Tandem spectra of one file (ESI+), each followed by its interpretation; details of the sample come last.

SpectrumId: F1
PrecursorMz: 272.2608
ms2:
  100.0757: 64  # C5H10NO+
  149.1280: 72
  200.8574: 94
  215.1819: 54
  248.9637: 49
  254.2501: 740  # C16H32NO+ loss of H2O
  255.2181: 109
  255.2686: 237
  272.2614: 999  # precursor
Assignment: Tentative composition C16H34NO2+. (p = 0.68). It comes off at 226 s.

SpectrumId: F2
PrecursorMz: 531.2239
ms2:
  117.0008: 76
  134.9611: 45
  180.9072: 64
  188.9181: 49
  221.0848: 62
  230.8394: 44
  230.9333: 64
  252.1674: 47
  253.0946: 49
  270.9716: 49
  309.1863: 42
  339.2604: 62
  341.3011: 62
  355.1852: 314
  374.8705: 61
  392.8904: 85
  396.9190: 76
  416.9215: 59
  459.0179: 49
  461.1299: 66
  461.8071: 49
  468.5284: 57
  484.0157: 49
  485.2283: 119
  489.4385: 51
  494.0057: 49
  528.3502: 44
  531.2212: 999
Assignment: Composition C26H36NaO10+; not identified further. This scan alone may not settle the call. It comes off at 228 s.

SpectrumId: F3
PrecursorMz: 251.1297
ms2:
  121.0299: 42  # C7H5O2+
  135.0412: 42
  189.0219: 32
  192.1081: 68
  209.0022: 46
  209.1183: 999  # C12H17O3+ loss of C2H2O
  209.9632: 68
  210.1190: 110
  210.9676: 68
  223.1325: 108  # C13H19O3+ loss of CO
Assignment: Ion C14H19O4+, likely [M+H]+ of C14H18O4; structure open. This scan alone may not settle the call. (p = 0.90). It comes off at 232 s.

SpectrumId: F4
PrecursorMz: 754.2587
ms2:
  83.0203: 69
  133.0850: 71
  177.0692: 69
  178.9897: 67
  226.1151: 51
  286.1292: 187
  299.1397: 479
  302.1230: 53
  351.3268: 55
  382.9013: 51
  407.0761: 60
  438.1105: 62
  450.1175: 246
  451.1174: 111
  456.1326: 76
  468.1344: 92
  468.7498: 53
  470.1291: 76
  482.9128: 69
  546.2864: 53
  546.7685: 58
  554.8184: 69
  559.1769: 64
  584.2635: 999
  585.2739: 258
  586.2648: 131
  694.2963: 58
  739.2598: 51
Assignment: Tentative formulas, best first: C34H44NO18+ 0.29; C27H48NO23+ 0.24. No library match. It comes off at 236 s.

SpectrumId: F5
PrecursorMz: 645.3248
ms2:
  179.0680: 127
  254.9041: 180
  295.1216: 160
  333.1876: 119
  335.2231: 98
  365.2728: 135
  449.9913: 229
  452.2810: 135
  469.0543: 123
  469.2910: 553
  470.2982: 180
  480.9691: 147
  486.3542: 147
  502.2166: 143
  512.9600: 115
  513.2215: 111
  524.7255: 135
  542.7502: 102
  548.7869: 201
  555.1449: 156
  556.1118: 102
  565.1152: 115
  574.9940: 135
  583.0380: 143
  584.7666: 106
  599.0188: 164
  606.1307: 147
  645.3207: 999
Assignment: Tentative composition C33H50NaO11+. It comes off at 237 s.

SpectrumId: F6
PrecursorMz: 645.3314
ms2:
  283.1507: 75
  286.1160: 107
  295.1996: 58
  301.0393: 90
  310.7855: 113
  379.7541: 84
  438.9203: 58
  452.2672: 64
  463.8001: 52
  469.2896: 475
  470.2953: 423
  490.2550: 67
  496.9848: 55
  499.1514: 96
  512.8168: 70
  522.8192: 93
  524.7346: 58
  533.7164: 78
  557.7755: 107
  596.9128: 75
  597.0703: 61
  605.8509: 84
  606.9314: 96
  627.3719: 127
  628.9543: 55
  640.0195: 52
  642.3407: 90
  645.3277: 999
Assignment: Tentative composition C33H50NaO11+. This scan alone may not settle the call. It comes off at 238 s.

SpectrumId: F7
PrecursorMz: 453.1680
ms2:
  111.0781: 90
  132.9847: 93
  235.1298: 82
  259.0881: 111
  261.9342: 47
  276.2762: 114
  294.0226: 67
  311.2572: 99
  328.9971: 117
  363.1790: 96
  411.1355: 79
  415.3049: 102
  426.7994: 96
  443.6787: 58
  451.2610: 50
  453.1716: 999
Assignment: Tentative composition C24H30KO6+. This ion alone may not settle the call. It comes off at 242 s.

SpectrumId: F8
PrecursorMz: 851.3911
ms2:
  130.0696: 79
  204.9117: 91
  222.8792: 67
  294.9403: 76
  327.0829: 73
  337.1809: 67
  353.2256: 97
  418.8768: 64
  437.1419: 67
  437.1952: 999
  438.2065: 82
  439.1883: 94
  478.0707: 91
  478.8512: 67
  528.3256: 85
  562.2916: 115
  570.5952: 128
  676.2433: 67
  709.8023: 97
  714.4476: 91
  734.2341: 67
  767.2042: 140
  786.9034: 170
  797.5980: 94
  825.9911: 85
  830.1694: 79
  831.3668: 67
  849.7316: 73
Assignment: Tentative composition C48H60NaO12+. This scan alone may not settle the call. (p = 0.76). It comes off at 243 s.
Possible structures for C24H30O6 [2M+Na]+ (probability): Eplerenone, COC(=O)C1CC2=CC(=O)CCC2(C)C23OC2CC2(C)C(CCC24CCC(=O)O4)C13 (0.30); other (0.70)

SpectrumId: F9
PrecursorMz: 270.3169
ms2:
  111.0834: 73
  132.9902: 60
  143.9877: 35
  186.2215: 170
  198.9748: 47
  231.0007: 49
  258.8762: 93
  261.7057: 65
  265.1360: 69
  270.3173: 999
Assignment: Tentative composition C18H40N+. It comes off at 245 s.

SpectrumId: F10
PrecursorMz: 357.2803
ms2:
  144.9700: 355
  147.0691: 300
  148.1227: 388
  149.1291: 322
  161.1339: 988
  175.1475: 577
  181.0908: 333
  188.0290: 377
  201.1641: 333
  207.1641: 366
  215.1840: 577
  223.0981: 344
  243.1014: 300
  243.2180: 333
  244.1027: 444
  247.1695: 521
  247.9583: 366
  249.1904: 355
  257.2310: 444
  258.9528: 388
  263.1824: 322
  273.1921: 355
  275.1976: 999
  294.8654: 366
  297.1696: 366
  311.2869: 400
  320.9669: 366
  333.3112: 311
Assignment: Tentative formulas, best first: C24H37O2+ 0.10. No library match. It comes off at 246 s.

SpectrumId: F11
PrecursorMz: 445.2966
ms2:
  121.1009: 48  # C9H13+
  147.1206: 50
  153.0949: 80
  159.1171: 71  # C12H15+
  163.1461: 53
  213.1601: 89
  227.8940: 47
  253.1931: 203  # C19H25+
  271.1563: 51  # C14H23O5+
  271.2055: 999  # C19H27O+
  272.2079: 107
  273.2106: 45
  281.2119: 56  # C17H29O3+
  286.0404: 51
  379.8124: 48
  382.7921: 47
  383.1810: 48
  391.3617: 47
  399.2946: 76
  400.2941: 47
  401.3530: 47
  409.2717: 64  # C27H37O3+ loss of 2 H2O
  410.2715: 54
  425.3174: 58
  425.7625: 47
  427.2257: 77
  427.2837: 157  # C27H39O4+ loss of H2O
  445.2955: 823  # precursor
Assignment: Tentative composition C27H41O5+. Class: Steroids and steroid derivatives. (p = 0.88). It comes off at 273 s.
Possible structures for C27H40O5 [M+H]+ (probability): CC12CCC3C(CC=C4CC(OC(=O)CCCCCCC(=O)O)CCC43C)C1CCC2=O (0.19); other (0.81)

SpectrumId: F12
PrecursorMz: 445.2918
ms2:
  122.9722: 99
  134.1054: 116
  149.0934: 43
  157.1075: 64
  159.1182: 64  # C12H15+
  194.9605: 83
  224.1541: 64
  242.8416: 73
  248.7823: 73
  253.1973: 374  # C19H25+
  254.2023: 80
  257.1474: 52
  270.1414: 43
  271.2067: 999  # C19H27O+
  272.2090: 301
  273.2000: 80
  284.8214: 76
  285.8230: 52
  360.8618: 92
  363.2401: 73
  370.3277: 71
  383.1678: 50
  401.0118: 71
  407.1804: 57
  426.3316: 64
  429.0275: 47
  437.1981: 62
  445.2973: 812  # precursor
Assignment: Ion C27H41O5+, likely [M+H]+ of C27H40O5; structure open. Class: Steroids and steroid derivatives. This scan alone may not settle the call. (p = 0.91). It comes off at 275 s.

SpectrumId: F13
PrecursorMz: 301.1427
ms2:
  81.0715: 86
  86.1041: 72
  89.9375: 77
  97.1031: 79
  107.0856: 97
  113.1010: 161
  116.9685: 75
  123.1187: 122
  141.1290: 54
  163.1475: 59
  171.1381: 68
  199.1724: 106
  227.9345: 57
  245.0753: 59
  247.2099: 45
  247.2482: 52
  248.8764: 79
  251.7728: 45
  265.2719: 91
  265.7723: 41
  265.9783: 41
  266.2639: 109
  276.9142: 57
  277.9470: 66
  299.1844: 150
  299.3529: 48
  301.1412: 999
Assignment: Tentative composition C16H22NaO4+. This scan alone may not settle the call. It comes off at 282 s.

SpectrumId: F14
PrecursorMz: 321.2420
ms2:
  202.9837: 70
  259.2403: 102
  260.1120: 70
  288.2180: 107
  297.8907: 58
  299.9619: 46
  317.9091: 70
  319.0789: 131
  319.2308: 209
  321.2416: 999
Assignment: Composition C20H33O3+; not identified further. This scan alone may not settle the call. It comes off at 287 s.

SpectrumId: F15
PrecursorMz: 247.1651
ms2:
  124.0875: 999  # C6H10N3+
  125.0901: 220
  125.9561: 55
  159.0959: 93
  180.9121: 40
  194.8723: 68
  212.1497: 111
  213.0465: 134
  221.0835: 40
  221.1520: 63  # C10H17N6+ loss of C2H2
  239.1157: 78
  240.8631: 76
  247.1645: 164  # precursor
Assignment: Tentative composition C12H19N6+. This scan alone may not settle the call. (p = 0.82). It comes off at 301 s.

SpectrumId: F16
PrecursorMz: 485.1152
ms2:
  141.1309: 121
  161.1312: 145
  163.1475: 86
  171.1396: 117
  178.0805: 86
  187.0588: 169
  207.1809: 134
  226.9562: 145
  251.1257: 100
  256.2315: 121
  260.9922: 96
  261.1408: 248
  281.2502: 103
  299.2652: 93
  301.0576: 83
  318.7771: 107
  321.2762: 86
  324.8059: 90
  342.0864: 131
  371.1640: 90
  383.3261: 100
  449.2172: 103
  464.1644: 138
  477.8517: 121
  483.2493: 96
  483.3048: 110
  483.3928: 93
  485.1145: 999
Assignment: Tentative composition C23H21F3N2NaO3S+. This ion alone may not settle the call. It comes off at 306 s.

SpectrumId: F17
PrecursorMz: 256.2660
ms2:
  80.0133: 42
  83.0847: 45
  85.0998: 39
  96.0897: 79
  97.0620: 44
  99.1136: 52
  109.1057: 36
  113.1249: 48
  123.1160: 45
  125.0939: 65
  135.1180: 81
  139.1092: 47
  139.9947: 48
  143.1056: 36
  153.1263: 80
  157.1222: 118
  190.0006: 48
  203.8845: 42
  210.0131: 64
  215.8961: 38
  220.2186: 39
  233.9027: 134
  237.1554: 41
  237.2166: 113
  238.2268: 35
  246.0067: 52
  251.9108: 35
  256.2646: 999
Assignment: Tentative composition C16H34NO+. This scan alone may not settle the call. It comes off at 309 s.

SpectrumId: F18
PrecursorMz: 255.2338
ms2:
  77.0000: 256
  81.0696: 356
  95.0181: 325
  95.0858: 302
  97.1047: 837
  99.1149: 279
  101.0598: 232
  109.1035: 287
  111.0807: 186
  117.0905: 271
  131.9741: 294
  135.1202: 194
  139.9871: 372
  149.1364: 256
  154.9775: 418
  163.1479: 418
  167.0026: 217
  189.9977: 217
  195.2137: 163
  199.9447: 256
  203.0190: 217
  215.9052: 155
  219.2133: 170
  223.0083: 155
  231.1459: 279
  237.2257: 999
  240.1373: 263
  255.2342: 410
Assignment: Composition C16H31O2+; not identified further. This scan alone may not settle the call. Much of the strong signal is not assigned to this ion. It comes off at 310 s.

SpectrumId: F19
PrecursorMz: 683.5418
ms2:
  177.1117: 45
  230.0829: 35
  263.2990: 97
  267.0616: 42
  302.0223: 52
  309.9407: 36
  313.7524: 54
  353.2700: 999
  354.1727: 49
  354.2668: 177
  355.2952: 33
  384.7494: 30
  401.2133: 45  # C18H34NaO8+
  411.9038: 42
  431.7970: 87
  453.2148: 47
  469.3073: 47
  505.2502: 31
  511.5349: 42
  513.3007: 38
  515.0720: 61
  520.9195: 33
  524.3388: 50
  541.0353: 30
  594.2933: 43
  669.2156: 40
  681.0851: 42
  681.4965: 54
Assignment: Tentative composition C38H76NaO8+. This scan alone may not settle the call. (p = 0.90). It comes off at 312 s.

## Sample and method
Source: Homo sapiens
Mass spectrometer: maXis
Preparation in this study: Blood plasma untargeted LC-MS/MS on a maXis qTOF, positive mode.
Time: 005 min after dosing
Treatment: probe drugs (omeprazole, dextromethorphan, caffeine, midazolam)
Clinical group: after antibiotics
Method: LC-MS/MS positive mode maXis
Material: blood plasma
Dataset: INN - Drug Metabolism Blood
MassIVE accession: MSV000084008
